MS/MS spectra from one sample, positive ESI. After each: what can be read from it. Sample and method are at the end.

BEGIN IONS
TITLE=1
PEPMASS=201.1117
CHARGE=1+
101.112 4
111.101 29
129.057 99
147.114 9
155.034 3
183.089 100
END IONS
Ion formula probably C10H17O4+. A better scan would help confirm this. Some main peaks are unassigned, so the spectrum may be mixed. RT 452 s.

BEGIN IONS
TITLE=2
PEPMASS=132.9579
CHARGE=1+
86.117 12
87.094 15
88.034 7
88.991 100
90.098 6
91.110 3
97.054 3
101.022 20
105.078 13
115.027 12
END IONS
Reads as inorganic or metal-containing ion. A better scan would help confirm this. RT 454 s.

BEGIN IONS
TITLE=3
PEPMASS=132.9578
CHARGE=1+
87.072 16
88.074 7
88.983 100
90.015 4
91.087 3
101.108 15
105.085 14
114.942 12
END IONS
Reads as inorganic or metal-containing ion. A better scan would help confirm this. RT 446 s.

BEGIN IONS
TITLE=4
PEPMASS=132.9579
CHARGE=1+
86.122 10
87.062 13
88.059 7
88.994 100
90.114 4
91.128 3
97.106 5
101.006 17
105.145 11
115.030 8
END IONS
Reads as inorganic or metal-containing ion. A better scan would help confirm this. RT 452 s.

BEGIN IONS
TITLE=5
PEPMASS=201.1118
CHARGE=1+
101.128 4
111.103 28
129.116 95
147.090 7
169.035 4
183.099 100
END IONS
Ion formula probably C10H17O4+. A better scan would help confirm this. RT 449 s.

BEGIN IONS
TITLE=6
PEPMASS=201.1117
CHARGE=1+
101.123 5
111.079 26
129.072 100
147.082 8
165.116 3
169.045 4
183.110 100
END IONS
Ion formula probably C10H17O4+. A better scan would help confirm this. Some main peaks are unassigned, so the spectrum may be mixed. RT 447 s.

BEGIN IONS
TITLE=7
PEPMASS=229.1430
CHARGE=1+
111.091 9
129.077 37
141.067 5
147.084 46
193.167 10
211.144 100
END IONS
Ion formula probably C12H21O4+. A better scan would help confirm this. Some main peaks are unassigned, so the spectrum may be mixed. RT 447 s.

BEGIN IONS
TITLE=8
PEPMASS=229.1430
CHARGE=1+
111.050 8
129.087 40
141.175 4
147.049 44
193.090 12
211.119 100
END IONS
Ion formula probably C12H21O4+. A better scan would help confirm this. Some main peaks are unassigned, so the spectrum may be mixed. RT 451 s.

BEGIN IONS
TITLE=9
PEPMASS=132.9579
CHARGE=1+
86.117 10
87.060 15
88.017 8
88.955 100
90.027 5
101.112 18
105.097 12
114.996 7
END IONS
Reads as inorganic or metal-containing ion. A better scan would help confirm this. RT 451 s.

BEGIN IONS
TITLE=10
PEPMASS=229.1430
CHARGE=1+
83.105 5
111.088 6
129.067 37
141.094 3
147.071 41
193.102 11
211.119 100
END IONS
Ion formula probably C12H21O4+. A better scan would help confirm this. Some main peaks are unassigned, so the spectrum may be mixed. RT 449 s.

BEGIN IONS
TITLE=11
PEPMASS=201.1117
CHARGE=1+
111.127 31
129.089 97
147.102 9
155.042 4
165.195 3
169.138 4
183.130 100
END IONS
Ion formula probably C10H17O4+. A better scan would help confirm this. Some main peaks are unassigned, so the spectrum may be mixed. RT 446 s.

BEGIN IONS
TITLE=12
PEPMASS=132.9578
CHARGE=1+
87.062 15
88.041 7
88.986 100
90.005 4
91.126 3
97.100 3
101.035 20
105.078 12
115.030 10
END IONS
Reads as inorganic or metal-containing ion. A better scan would help confirm this. RT 455 s.

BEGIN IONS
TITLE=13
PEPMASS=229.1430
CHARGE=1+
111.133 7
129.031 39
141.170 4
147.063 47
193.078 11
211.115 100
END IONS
Ion formula C12H21O4+; adduct and structure open. A better scan would help confirm this. Some main peaks are unassigned, so the spectrum may be mixed. RT 452 s.

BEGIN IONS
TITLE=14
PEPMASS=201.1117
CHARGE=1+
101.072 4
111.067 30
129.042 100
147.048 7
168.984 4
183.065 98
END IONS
Ion formula probably C10H17O4+. A better scan would help confirm this. Some main peaks are unassigned, so the spectrum may be mixed. RT 454 s.

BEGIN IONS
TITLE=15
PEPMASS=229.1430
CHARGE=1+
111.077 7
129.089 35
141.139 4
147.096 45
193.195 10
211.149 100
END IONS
Ion formula probably C12H21O4+. A better scan would help confirm this. Some main peaks are unassigned, so the spectrum may be mixed. RT 448 s.

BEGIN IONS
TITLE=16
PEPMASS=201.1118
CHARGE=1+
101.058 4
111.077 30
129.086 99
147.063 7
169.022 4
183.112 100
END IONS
Ion formula probably C10H17O4+. A better scan would help confirm this. Some main peaks are unassigned, so the spectrum may be mixed. RT 451 s.

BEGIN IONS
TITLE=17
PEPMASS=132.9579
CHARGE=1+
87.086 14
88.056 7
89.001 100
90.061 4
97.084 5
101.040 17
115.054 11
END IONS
Reads as inorganic or metal-containing ion. A better scan would help confirm this. RT 450 s.

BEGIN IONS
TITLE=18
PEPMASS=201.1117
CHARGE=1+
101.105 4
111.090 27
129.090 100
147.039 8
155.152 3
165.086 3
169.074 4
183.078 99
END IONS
Ion formula probably C10H17O4+. A better scan would help confirm this. Some main peaks are unassigned, so the spectrum may be mixed. RT 448 s.

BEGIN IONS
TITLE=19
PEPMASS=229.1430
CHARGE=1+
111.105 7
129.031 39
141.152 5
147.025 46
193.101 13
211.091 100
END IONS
Ion formula probably C12H21O4+. A better scan would help confirm this. Some main peaks are unassigned, so the spectrum may be mixed. RT 450 s.

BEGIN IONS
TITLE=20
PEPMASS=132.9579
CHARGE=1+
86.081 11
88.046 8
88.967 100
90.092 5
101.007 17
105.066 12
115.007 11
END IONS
Reads as inorganic or metal-containing ion. A better scan would help confirm this. RT 449 s.

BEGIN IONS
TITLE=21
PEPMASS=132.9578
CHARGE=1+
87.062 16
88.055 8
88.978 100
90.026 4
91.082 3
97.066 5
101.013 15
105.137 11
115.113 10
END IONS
Reads as inorganic or metal-containing ion. A better scan would help confirm this. RT 448 s.

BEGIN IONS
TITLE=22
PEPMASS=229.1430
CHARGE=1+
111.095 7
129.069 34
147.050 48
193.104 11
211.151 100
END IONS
Ion formula probably C12H21O4+. A better scan would help confirm this. Some main peaks are unassigned, so the spectrum may be mixed. RT 453 s.

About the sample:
Mass spectrometer: LTQ Orbitrap Velos (Thermo Scientific)
Study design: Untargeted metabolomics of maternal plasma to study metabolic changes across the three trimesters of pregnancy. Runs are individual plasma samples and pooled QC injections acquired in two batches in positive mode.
Run type: pooled QC
Study: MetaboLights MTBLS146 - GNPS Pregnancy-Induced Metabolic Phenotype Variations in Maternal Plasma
Tags: Homo sapiens
